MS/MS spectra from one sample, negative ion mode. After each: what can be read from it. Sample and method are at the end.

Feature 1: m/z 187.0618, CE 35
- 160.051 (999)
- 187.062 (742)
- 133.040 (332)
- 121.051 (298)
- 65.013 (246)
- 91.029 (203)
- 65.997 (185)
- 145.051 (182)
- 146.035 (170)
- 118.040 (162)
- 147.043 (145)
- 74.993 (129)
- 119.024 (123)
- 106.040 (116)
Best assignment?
Fragments with one fitting formula: 91.029 C5H3N2-. Candidate ion formulas, none certain: C9H7N4O- (92% of fragment height). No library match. Retention time: 21.8 min.

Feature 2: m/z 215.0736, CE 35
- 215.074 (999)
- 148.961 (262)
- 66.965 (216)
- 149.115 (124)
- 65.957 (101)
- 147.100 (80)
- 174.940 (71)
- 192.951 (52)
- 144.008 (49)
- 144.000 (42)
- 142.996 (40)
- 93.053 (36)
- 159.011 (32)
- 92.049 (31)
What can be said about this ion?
No confident formula. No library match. Retention time: 21.8 min.

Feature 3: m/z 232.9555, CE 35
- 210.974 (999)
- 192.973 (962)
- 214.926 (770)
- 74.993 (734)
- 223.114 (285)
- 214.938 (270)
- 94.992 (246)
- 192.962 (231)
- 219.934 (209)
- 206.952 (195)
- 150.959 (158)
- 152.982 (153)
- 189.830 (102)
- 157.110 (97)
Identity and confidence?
Likely inorganic or metal-containing ion. The spectrum may be mixed. Retention time: 21.5 min.

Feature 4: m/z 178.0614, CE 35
- 178.061 (999) = C8H8N3O2- (precursor)
- 151.050 (542) = C7H7N2O2- (HCN lost)
- 136.051 (541) = C6H6N3O- (C2H2O lost)
- 109.039 (463) = C5H5N2O- (C3H3NO lost)
- 82.040 (422) = C3H4N3- (C5H4O2 lost)
- 119.024 (391)
- 61.987 (317)
- 65.997 (300) = C3NO- (C5H8N2O lost)
- 81.045 (287) = C4H5N2- (C4H3NO2 lost)
- 137.034 (287) = C6H5N2O2- (C2H3N lost)
- 65.013 (248) = C3HN2- (C5H7NO2 lost)
- 151.061 (230)
- 160.051 (225) = C8H6N3O- (H2O lost)
- 125.034 (223) = C5H5N2O2- (C3H3N lost)
What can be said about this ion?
Tentative composition C8H8N3O2-. A better scan would help confirm this. Retention time: 21.3 min.

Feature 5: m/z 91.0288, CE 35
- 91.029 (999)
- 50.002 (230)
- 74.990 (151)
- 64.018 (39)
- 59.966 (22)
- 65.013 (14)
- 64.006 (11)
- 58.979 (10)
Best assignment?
Fragments with one fitting formula: 64.018 C4H2N-. No confident formula. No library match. The spectrum may be mixed. Retention time: 21.9 min.

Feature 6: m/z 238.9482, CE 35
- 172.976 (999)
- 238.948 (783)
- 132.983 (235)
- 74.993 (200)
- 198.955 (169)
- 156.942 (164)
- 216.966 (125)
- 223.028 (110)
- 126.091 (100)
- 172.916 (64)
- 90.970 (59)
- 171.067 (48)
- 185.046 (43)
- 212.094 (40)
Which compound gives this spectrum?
Likely inorganic or metal-containing ion. Retention time: 21.2 min.

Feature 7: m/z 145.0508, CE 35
- 118.040 (999) = C6H4N3- (HCN lost)
- 145.051 (476) = C7H5N4- (precursor)
- 77.013 (96) = C4HN2- (C3H4N2 lost)
- 65.013 (52) = C3HN2- (C4H4N2 lost)
- 100.925 (37)
- 64.018 (36)
- 92.024 (27)
- 105.032 (25)
- 104.024 (23)
What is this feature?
C7H5N4-; most likely C7H6N4 as [M-H]-. No structure assigned. Retention time: 21.9 min.

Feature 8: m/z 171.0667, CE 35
- 171.067 (999) = C9H7N4- (precursor)
- 144.056 (459) = C8H6N3- (HCN lost)
- 65.013 (434) = C3HN2- (C6H6N2 lost)
- 105.045 (270) = C6H5N2- (C3H2N2 lost)
- 89.013 (262)
- 130.040 (229) = C7H4N3- (C2H3N lost)
- 129.045 (103) = C8H5N2- (CH2N2 lost)
- 106.040 (84) = C5H4N3- (C4H3N lost)
- 81.045 (79)
- 117.045 (67) = C7H5N2- (C2H2N2 lost)
- 127.075 (56)
- 144.019 (47)
- 145.051 (35) = C7H5N4- (C2H2 lost)
- 168.961 (32)
What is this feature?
Tentative composition C9H7N4-. The call may need more than this one scan. Retention time: 21.3 min.

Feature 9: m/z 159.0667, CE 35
- 106.040 (999) = C5H4N3- (C3H3N lost)
- 159.067 (674) = C8H7N4- (precursor)
- 132.056 (610) = C7H6N3- (HCN lost)
- 65.013 (525) = C3HN2- (C5H6N2 lost)
- 74.993 (391)
- 118.040 (314) = C6H4N3- (C2H3N lost)
- 119.048 (173) = C6H5N3-•
- 91.029 (134) = C5H3N2- (C3H4N2 lost)
- 89.013 (108)
- 78.918 (107)
- 132.019 (91)
- 133.051 (91) = C6H5N4- (C2H2 lost)
- 93.053 (82)
- 90.008 (78) = C4N3- (C4H7N lost)
What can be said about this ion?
Tentative composition C8H7N4-. The call may need more than this one scan. Retention time: 21.7 min.

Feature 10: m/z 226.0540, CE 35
- 156.012 (999) = C6H6NO2S- (C4H6O lost)
- 57.033 (757) = C3H5O- (C7H7NO2S lost)
- 226.054 (597) = C10H12NO3S- (precursor)
- 141.001 (317) = C6H5O2S- (C4H7NO lost)
- 199.062 (140)
- 92.049 (99) = C6H6N- (C4H6O3S lost)
- 74.993 (64)
- 172.051 (55)
- 65.013 (52)
- 93.033 (44) = C6H5O- (C4H7NO2S lost)
- 66.009 (39)
- 106.040 (36)
- 63.961 (36)
- 186.054 (35)
What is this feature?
Tentatively N-(3-oxobutyl)benzenesulfonamide, CC(=O)CCNS(=O)(=O)c1ccccc1 (C10H13NO3S, [M-H]-). Likely class: Benzene and substituted derivatives. Retention time: 21.6 min.
Chance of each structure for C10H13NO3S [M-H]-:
- N-(3-oxobutyl)benzenesulfonamide, CC(=O)CCNS(=O)(=O)c1ccccc1 0.53
- CC(C=O)CNS(=O)(=O)c1ccccc1 (in silico) 0.03
- not listed 0.44

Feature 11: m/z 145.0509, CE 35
- 118.040 (999) = C6H4N3- (HCN lost)
- 145.051 (396) = C7H5N4- (precursor)
- 77.013 (119) = C4HN2- (C3H4N2 lost)
- 65.013 (68) = C3HN2- (C4H4N2 lost)
- 64.018 (49) = C4H2N- (C3H3N3 lost)
- 105.032 (40)
- 91.029 (30)
- 104.024 (29)
- 130.027 (26)
- 100.925 (21)
- 119.024 (20)
What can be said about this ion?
C7H5N4-; most likely C7H6N4 as [M-H]-. No structure assigned. Retention time: 21.3 min.

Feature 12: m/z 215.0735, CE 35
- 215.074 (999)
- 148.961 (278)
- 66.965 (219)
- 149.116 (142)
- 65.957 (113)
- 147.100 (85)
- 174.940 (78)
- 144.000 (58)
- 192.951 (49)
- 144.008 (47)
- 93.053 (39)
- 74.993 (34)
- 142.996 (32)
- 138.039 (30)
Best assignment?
No confident formula. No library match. Retention time: 21.4 min.

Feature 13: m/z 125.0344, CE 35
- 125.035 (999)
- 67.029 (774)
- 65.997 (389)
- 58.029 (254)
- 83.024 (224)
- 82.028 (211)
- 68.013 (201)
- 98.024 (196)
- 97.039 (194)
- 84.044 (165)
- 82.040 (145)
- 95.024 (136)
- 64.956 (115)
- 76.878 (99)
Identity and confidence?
Neutral losses: HCN to 98.024, CO to 97.039, C2H2O to 83.024, HNCO to 82.028. Fragments with one fitting formula: 98.024 C4H4NO2-, 97.039 C4H5N2O-, 83.024 C3H3N2O-, 82.028 C4H4NO-, 68.013 C3H2NO-, 67.029 C3H3N2-, 58.029 C2H4NO-. No confident formula. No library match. Retention time: 21.3 min.

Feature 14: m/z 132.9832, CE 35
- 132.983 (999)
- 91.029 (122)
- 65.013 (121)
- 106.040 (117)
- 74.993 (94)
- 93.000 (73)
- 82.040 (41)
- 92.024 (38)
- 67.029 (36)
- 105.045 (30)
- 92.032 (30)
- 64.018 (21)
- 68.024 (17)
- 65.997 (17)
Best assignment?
No confident formula. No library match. Retention time: 21.7 min.

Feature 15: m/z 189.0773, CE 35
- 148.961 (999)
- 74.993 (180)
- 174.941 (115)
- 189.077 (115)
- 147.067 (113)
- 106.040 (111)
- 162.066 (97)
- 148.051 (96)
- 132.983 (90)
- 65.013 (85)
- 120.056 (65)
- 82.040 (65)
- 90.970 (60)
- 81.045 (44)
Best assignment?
Fragments with one fitting formula: 82.040 C3H4N3-. No confident formula. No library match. The spectrum may be mixed. Retention time: 21.6 min.

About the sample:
Acquired on: Q Exactive
Preparation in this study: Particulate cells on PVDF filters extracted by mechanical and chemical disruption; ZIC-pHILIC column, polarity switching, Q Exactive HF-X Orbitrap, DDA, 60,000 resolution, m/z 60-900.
This injection: method: HILIC negative mode DDA; material: standard mix of compounds in water; run type: standard; chromatography: HILIC; SeQuant ZIC- pHILIC (150 x 2.1mm,5um); sample source: Standards
Dataset: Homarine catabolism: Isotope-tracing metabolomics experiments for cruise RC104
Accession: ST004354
